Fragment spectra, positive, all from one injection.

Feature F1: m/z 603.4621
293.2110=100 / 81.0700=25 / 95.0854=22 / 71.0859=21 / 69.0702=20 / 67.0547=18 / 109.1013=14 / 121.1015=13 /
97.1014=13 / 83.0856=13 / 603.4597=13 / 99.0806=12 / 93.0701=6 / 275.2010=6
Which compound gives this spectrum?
Tentative formulas, best first: C37H63O6+ (97% of fragment height). The first would be C37H62O6 as [M+H]+. Assuming C37H63O6+: peaks explained: 293.2110 C18H29O3+, 275.2010 C18H27O2+, 121.1015 C9H13+, 109.1013 C8H13+, 99.0806 C6H11O+, 97.1014 C7H13+, 95.0854 C7H11+, 93.0701 C7H9+, 83.0856 C6H11+, 81.0700 C6H9+, 71.0859 C5H11+, 69.0702 C5H9+, 67.0547 C5H7+. Retention 555 s.

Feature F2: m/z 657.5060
657.5067=100 (C39H70NaO6+ (precursor)) / 319.2233=98 (C18H32NaO3+) / 375.2520=13 / 57.0704=7 (C4H9+) / 129.9327=6 / 63.9791=6 / 60.9719=5
Identity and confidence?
Ion formula probably C39H70NaO6+. Retention 600 s.

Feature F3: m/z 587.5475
587.5486=100 (C36H72N2NaO2+ (precursor)) / 277.2166=22 (C18H29O2+) / 93.0699=15 (C7H9+) / 67.0546=15 (C5H7+) / 81.0699=12 (C6H9+) / 95.0854=12 (C7H11+) / 121.1009=11 (C9H13+) / 151.1120=10 (C10H15O+) /
69.0702=8 (C5H9+) / 79.0544=8 (C6H7+) / 109.1010=7 (C8H13+) / 135.1171=7 (C10H15+) / 107.0853=7 (C8H11+) / 161.1327=6 (C12H17+)
Which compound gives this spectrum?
Ion formula probably C36H72N2NaO2+. Another ion of the same compound would help confirm this. Retention 576 s.

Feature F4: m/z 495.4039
109.1011=100 (C8H13+) / 67.0546=62 (C5H7+) / 495.4047=60 (C30H55O5+ (precursor)) / 95.0857=36 (C7H11+) / 71.0859=29 (C5H11+) / 57.0703=26 (C4H9+) / 81.0701=25 (C6H9+) / 85.1013=12 (C6H13+) /
173.1175=12 (C9H17O3+) / 97.1012=9 (C7H13+) / 83.0858=8 (C6H11+) / 69.0700=8 (C5H9+) / 234.1850=7 / 340.2897=7
What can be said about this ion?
Ion formula probably C30H55O5+. Retention 558 s.

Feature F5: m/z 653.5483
282.2782=100 (C18H36NO+) / 306.2793=39 (C20H36NO+) / 281.2937=26 / 324.2897=8 (C20H38NO2+) / 513.3638=8 / 299.3055=8 (C18H39N2O+) / 155.0683=7 / 145.1642=7 /
540.7616=7 / 89.0293=6 / 193.8636=6 / 218.1395=6 (C10H20NO4+) / 59.0495=6 (C3H7O+) / 50.9340=5
Identity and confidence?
Likely formula C38H72N2O6 ([M+H]+, ion C38H73N2O6+). Retention 563 s.

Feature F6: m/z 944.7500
293.2109=100 (C18H29O3+) / 67.0546=29 (C5H7+) / 183.1382=23 (C11H19O2+) / 95.0855=13 (C7H11+) / 71.0858=13 (C5H11+) / 617.5180=12 / 279.2317=10 (C18H31O2+) / 69.0704=10 (C5H9+) /
109.1013=8 (C8H13+) / 83.0857=8 (C6H11+) / 135.1167=7 (C10H15+) / 446.9574=7 / 559.5862=7 / 99.0804=6 (C6H11O+)
Identity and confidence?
Ion formula probably C57H102NO9+. Retention 698 s.

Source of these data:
Organism: Mus musculus
Acquired on: Q Exactive
Preparation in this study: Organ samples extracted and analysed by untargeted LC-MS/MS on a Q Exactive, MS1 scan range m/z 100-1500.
Sex: female
Material: thymus
Study: ABX 3D Mouse Plates 22-28
